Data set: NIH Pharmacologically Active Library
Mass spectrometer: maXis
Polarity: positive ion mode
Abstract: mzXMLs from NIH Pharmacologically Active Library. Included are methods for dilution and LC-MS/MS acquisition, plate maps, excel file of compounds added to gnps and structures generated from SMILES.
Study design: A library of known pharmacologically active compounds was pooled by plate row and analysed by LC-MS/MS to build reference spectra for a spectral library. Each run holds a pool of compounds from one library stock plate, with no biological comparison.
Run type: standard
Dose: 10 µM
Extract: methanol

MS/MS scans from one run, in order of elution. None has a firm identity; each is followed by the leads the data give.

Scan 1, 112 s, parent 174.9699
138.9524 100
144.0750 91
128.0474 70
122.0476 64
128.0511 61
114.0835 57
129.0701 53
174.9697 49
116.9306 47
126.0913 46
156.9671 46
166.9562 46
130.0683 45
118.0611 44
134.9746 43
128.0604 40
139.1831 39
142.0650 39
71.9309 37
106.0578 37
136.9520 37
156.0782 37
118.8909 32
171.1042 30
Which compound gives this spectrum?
Reads as inorganic or metal-containing ion. This scan alone may not settle the call. (p = 0.73)

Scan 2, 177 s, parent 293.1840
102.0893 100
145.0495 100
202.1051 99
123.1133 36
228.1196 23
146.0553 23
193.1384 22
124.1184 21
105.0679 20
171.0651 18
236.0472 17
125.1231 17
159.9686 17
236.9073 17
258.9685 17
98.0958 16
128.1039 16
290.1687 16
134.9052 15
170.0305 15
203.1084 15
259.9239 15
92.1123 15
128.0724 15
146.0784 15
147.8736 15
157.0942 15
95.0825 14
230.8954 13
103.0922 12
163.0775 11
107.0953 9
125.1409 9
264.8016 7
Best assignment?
Ion formula probably C16H25N2O3+. This scan alone may not settle the call. Much of the strong signal is not assigned to this ion.

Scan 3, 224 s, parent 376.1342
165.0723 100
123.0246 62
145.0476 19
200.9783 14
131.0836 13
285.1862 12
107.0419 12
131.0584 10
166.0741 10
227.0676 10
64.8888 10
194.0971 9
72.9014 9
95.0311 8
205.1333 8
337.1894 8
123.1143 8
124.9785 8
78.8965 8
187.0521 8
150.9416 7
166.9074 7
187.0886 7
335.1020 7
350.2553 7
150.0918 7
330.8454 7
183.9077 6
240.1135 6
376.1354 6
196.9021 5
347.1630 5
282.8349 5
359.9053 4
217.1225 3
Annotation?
Tentatively Cc1onc(-c2ccccc2)c1C(=O)NCC1NC(C(=O)O)C(C)(C)S1 (C18H21N3O4S, [M+H]+). This scan alone may not settle the call. (p = 0.65).
Peaks:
  123.0246 = C7H7S+
  124.9785 = C4HN2OS+
  131.0584 = C8H7N2+
  131.0836 = C10H11+
  150.0918 = C9H12NO+
  165.0723 = C10H13S+
  187.0886 = C8H15N2OS+ loss of C10H7NO3
  205.1333 = C12H17N2O+ loss of C6H5NO3S
  227.0676 = C14H11O3+ loss of C4H11N3OS
  335.1020 = C16H19N2O4S+ loss of C2H3N
  376.1354 = C18H22N3O4S+ precursor
Possible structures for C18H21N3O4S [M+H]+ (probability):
  Cc1onc(-c2ccccc2)c1C(=O)NCC1NC(C(=O)O)C(C)(C)S1 0.65
  something else 0.35

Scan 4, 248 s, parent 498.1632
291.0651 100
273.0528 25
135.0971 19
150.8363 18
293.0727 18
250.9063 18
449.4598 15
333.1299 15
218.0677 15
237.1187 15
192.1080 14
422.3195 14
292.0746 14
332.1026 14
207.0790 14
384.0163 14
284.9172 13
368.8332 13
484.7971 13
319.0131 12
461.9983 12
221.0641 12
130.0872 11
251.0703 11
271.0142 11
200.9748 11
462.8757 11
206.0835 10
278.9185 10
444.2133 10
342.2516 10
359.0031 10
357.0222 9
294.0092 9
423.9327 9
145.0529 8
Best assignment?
Ion formula probably C29H30ClKNO2+. Another ion of the same compound would help confirm this. (p = 0.65).
Peaks:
  130.0872 = C6H12NO2+
  218.0677 = C8H18ClKNO+
  292.0746 = C16H15KNO2+
  294.0092 = C15H10ClKNO+
  332.1026 = C19H19KNO2+ loss of C10H11Cl
  384.0163 = C21H12ClKNO2+ loss of C8H18

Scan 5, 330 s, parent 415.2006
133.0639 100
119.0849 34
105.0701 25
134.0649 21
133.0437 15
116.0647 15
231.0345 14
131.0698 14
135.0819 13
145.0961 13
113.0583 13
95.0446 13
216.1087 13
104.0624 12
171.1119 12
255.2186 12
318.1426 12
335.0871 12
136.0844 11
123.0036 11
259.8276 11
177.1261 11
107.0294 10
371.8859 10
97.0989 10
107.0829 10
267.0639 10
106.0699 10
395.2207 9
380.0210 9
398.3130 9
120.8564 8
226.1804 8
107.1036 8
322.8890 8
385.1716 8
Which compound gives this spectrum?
Ion formula probably C26H27N2O3+. This scan alone may not settle the call. (p = 0.74).
Peaks:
  105.0701 = C8H9+
  107.0829 = C3H11N2O2+
  113.0583 = C6H9O2+
  119.0849 = C9H11+
  131.0698 = C6H11O3+
  133.0639 = C9H9O+
  135.0819 = C9H11O+
  145.0961 = C6H13N2O2+
  171.1119 = C8H15N2O2+
  177.1261 = C12H17O+

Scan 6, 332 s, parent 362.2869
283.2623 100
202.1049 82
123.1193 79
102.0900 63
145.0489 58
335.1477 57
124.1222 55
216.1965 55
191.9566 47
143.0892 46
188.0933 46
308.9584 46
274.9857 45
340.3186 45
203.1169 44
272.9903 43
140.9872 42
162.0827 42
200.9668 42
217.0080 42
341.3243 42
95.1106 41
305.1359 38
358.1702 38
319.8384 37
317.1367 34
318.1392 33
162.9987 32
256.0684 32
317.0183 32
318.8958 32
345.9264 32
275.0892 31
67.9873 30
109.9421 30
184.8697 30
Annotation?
Ion formula probably C19H40NO5+. This scan alone may not settle the call. Much of the strong signal is not assigned to this ion.

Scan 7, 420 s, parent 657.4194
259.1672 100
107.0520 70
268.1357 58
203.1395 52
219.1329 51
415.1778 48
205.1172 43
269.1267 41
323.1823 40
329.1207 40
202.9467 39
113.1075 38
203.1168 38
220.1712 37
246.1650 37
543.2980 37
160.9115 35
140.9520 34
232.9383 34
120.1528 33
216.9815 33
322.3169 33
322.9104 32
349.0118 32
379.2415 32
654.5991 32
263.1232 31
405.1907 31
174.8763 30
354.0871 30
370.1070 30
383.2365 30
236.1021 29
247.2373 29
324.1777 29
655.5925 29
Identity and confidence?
Ion formula probably C31H57N6O9+. The call may need more than this one scan. (p = 0.51).
Peaks:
  113.1075 = C6H13N2+
  203.1168 = C12H15N2O+
  203.1395 = C9H19N2O3+
  216.9815 = C4HN4O7+
  220.1712 = C14H22NO+
  236.1021 = C11H14N3O3+
  247.2373 = C13H31N2O2+
  268.1357 = C10H22NO7+
  322.3169 = C20H40N3+
  415.1778 = C17H27N4O8+
  543.2980 = C25H43N4O9+ loss of C6H14N2

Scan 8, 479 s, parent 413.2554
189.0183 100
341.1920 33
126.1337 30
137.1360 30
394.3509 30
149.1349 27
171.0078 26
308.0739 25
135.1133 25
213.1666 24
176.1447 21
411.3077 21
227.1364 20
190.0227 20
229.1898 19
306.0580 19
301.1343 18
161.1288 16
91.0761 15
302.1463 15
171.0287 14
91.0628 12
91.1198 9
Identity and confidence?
Ion formula probably C22H37O7+. The call may need more than this one scan. Much of the strong signal is not assigned to this ion.
